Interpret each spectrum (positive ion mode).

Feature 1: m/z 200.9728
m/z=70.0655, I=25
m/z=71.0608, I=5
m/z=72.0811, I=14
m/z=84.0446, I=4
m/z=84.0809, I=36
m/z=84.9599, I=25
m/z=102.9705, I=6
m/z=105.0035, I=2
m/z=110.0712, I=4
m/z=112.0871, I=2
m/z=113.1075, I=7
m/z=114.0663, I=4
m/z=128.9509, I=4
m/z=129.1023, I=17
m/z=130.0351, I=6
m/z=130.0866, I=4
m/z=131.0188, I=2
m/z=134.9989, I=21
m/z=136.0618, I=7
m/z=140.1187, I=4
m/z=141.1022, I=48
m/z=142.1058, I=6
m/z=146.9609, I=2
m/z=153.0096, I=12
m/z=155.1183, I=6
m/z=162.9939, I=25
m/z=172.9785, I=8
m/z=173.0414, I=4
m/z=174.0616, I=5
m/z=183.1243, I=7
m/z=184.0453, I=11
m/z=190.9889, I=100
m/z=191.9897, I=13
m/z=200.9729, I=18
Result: Reads as inorganic or metal-containing ion. This scan alone may not settle the call. RT = 13 s

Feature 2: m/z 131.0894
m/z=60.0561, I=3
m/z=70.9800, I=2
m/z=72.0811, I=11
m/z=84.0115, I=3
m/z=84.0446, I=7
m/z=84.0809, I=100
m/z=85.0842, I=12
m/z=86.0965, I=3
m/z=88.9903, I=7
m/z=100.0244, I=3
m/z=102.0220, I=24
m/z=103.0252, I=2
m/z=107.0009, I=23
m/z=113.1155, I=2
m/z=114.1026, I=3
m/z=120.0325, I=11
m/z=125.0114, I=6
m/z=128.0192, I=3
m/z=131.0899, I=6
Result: C6H12NO2+; most likely C6H11NO2 as [M+H]+. No structure assigned. Likely class: Carboxylic acids and derivatives. The selected precursor is its M+1 isotope peak. RT = 13 s

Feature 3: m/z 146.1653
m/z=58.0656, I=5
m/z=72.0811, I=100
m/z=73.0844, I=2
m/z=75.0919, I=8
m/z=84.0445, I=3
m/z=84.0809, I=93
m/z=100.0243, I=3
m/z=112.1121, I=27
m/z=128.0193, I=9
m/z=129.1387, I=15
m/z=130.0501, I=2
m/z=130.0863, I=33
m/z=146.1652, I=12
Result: Likely spermidine, NCCCCNCCCN (C7H19N3, [M+H]+). Much of the strong signal is not assigned to this ion. RT = 14 s

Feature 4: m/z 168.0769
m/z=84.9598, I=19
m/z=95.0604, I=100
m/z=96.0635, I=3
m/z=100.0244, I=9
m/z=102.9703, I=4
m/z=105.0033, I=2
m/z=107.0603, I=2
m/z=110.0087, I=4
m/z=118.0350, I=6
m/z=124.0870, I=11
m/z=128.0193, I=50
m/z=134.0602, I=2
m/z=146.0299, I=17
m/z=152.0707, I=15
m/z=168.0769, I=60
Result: Likely Spinacine, O=C(O)C1Cc2[nH]cnc2CN1 (C7H9N3O2, [M+H]+). Likely class: Carboxylic acids and derivatives. RT = 14 s.
Ranked candidates for C7H9N3O2 [M+H]+: Spinacine, O=C(O)C1Cc2[nH]cnc2CN1, p=83%; none of these, p=17%
Peak assignments: 95.0604 C5H7N2+ (C2H3NO2 lost); 124.0870 C6H10N3+ (CO2 lost); 168.0769 C7H10N3O2+ precursor

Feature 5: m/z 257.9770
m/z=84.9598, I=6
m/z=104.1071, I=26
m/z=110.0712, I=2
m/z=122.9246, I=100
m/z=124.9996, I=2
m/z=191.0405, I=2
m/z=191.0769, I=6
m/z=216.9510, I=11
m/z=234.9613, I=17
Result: Reads as inorganic or metal-containing ion. This scan alone may not settle the call. RT = 14 s

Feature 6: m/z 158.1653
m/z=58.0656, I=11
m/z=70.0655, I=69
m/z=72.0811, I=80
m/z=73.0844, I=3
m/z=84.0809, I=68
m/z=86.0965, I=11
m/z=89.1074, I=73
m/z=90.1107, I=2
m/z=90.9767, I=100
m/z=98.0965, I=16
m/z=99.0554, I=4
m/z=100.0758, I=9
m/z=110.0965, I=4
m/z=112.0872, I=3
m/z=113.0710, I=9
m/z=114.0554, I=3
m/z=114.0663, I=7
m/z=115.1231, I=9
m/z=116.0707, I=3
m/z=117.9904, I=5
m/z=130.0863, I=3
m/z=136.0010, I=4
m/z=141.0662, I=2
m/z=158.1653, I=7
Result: C8H20N3+; most likely C8H19N3 as [M+H]+. No structure assigned. RT = 15 s.
Ranked candidates for C8H19N3 [M+H]+: NCC=CCNCCCCN (in silico), p=12%; CNCCCNCC=CCN (in silico), p=3%; none of these, p=85%
Peak assignments: 58.0656 C3H8N+; 70.0655 C4H8N+ (C4H12N2 lost); 72.0811 C4H10N+ (C4H10N2 lost); 84.0809 C5H10N+ (C3H10N2 lost); 86.0965 C5H12N+ (C3H8N2 lost); 89.1074 C4H13N2+ (C4H7N lost); 98.0965 C6H12N+ (C2H8N2 lost); 115.1231 C6H15N2+ (C2H5N lost); 158.1653 C8H20N3+ precursor

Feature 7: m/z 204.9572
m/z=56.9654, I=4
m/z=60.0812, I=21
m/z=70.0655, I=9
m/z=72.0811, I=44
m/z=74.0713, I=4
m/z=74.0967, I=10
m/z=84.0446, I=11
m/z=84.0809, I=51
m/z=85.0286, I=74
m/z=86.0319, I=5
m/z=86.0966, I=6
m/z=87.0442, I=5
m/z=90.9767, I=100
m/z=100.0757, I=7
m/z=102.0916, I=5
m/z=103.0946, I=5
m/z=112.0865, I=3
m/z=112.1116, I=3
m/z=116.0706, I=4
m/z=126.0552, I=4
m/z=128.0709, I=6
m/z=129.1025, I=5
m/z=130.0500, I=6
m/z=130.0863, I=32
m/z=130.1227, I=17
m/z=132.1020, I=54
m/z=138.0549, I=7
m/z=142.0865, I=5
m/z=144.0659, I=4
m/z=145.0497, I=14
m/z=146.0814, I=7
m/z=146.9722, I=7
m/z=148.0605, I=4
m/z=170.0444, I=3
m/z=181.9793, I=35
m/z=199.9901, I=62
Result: Reads as inorganic or metal-containing ion. This scan alone may not settle the call. RT = 15 s

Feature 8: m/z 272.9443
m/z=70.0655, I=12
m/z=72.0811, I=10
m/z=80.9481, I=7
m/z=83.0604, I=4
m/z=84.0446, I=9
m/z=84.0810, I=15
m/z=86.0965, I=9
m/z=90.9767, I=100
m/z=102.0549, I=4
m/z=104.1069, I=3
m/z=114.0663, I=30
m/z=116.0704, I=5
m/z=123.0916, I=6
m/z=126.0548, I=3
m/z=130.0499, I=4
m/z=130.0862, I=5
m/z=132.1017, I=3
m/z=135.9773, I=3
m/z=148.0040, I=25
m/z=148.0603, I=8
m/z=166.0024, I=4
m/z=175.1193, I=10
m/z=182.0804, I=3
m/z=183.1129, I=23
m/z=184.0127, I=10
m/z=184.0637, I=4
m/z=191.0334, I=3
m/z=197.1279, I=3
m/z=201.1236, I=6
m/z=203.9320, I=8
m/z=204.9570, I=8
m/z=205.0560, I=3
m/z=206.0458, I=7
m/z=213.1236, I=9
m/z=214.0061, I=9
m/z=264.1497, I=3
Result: Reads as inorganic or metal-containing ion. This scan alone may not settle the call. RT = 15 s

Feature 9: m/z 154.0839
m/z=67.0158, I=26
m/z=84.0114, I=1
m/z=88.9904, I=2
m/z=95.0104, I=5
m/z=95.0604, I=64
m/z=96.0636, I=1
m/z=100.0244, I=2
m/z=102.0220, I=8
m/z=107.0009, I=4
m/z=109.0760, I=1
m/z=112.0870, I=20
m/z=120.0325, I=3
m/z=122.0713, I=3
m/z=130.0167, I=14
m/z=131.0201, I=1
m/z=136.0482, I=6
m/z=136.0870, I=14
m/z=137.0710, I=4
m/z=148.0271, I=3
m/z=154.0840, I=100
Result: The ion is C6H13NNaO2+. This ion alone may not settle the call. RT = 16 s

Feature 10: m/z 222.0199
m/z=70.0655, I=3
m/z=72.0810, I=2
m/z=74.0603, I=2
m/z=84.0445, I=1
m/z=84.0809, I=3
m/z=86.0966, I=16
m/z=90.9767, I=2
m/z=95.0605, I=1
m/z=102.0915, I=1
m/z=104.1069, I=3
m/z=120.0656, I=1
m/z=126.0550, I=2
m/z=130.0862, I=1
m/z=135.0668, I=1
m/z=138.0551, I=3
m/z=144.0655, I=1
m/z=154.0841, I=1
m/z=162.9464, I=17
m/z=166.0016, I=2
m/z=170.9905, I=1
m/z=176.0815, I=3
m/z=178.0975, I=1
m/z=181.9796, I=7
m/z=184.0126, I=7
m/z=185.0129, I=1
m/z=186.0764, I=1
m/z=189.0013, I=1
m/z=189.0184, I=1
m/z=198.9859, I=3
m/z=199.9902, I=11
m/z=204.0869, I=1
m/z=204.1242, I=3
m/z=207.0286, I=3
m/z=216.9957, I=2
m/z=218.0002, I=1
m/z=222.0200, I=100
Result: Tentative composition C5H13KNO4S+. This spectrum alone may not be enough to confirm it. RT = 16 s

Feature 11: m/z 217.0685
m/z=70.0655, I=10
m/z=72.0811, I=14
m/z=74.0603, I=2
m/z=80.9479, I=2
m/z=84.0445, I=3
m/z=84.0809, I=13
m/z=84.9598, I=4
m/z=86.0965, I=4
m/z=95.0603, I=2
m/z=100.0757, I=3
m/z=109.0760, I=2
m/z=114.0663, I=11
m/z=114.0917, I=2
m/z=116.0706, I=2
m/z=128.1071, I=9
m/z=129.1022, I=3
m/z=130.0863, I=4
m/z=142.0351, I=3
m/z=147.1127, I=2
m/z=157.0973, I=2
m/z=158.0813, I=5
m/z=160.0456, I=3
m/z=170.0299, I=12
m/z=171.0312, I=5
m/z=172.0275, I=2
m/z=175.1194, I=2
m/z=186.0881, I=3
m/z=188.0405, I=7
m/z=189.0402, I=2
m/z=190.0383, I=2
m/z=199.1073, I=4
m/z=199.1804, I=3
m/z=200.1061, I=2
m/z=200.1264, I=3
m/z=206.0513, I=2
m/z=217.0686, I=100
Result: Fragments with one fitting formula: 109.0760 C6H9N2+, 95.0603 C5H7N2+, 84.0445 C4H6NO+, 74.0603 C3H8NO+, 70.0655 C4H8N+. Often a marker: 84.0445 (glutamate or glutamine fragment), 70.0655 (proline immonium); isomers are possible. RT = 16 s

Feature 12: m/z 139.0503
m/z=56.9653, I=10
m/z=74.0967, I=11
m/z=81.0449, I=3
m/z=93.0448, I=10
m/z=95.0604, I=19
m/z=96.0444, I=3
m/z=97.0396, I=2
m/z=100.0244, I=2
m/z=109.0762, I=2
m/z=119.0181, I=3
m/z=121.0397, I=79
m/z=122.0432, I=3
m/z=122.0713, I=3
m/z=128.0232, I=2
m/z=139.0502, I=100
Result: Likely Urocanic acid, O=C(O)C=Cc1cnc[nH]1 (C6H6N2O2, [M+H]+). RT = 17 s.
Ranked candidates for C6H6N2O2 [M+H]+: Urocanic acid, O=C(O)C=Cc1cnc[nH]1, p=89%; 2-(1H-pyrimidin-6-ylidene)acetic acid, O=C(O)C=C1C=CN=CN1, p=4%; none of these, p=7%
Peak assignments: 93.0448 C5H5N2+ (CH2O2 lost); 95.0604 C5H7N2+ (CO2 lost); 121.0397 C6H5N2O+ (H2O lost); 139.0502 C6H7N2O2+ precursor

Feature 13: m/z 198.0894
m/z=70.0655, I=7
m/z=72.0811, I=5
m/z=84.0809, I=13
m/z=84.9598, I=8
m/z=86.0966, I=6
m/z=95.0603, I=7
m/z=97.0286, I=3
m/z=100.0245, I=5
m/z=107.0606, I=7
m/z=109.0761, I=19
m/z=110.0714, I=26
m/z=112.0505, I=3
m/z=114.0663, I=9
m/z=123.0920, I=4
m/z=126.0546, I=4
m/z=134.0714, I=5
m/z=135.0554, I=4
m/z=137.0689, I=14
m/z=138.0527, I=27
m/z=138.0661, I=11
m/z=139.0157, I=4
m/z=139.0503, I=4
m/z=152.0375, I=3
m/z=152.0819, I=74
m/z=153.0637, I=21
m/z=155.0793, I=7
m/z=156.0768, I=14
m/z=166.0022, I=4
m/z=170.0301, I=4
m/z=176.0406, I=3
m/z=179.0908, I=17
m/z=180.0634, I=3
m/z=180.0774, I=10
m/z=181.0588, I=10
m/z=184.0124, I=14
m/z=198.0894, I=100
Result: Tentative composition C6H17NO4P+. This scan alone may not settle the call. RT = 17 s

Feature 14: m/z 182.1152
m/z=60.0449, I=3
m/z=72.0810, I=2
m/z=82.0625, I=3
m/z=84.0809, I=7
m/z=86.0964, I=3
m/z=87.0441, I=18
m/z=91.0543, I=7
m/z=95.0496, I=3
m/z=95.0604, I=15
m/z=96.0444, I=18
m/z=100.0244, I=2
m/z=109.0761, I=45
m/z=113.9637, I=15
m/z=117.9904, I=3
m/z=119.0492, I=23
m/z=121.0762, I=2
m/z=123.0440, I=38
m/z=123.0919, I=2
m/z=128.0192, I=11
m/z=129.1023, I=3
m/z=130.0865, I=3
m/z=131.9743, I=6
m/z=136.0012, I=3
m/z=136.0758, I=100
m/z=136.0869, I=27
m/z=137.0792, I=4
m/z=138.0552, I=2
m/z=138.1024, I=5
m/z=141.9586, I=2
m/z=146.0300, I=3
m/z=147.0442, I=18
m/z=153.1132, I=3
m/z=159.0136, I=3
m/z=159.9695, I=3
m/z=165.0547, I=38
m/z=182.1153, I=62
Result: Tentative composition C8H17NNaO2+. This scan alone may not settle the call. Much of the strong signal is not assigned to this ion. RT = 17 s

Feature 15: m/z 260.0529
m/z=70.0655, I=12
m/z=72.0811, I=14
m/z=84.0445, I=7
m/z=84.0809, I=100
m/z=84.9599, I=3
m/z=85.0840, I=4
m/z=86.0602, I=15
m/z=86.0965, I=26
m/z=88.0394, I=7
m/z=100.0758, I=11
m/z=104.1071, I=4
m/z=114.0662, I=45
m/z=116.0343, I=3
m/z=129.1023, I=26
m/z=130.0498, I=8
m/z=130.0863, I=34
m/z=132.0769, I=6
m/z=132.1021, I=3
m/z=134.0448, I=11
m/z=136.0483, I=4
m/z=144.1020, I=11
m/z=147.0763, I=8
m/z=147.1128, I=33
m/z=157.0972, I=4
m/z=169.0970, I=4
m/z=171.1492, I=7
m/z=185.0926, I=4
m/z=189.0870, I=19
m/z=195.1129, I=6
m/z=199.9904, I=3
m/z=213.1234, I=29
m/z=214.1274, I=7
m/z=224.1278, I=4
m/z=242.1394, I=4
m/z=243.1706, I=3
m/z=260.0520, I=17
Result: Tentative composition C8H15KNO6+. This ion alone may not settle the call. RT = 17 s.
Peak assignments: 70.0655 C4H8N+; 72.0811 C4H10N+; 84.0445 C4H6NO+; 84.0809 C5H10N+; 86.0602 C4H8NO+; 86.0965 C5H12N+; 88.0394 C3H6NO2+; 100.0758 C5H10NO+; 130.0498 C5H8NO3+; 130.0863 C6H12NO2+; 134.0448 C4H8NO4+; 260.0520 C8H15KNO6+ precursor
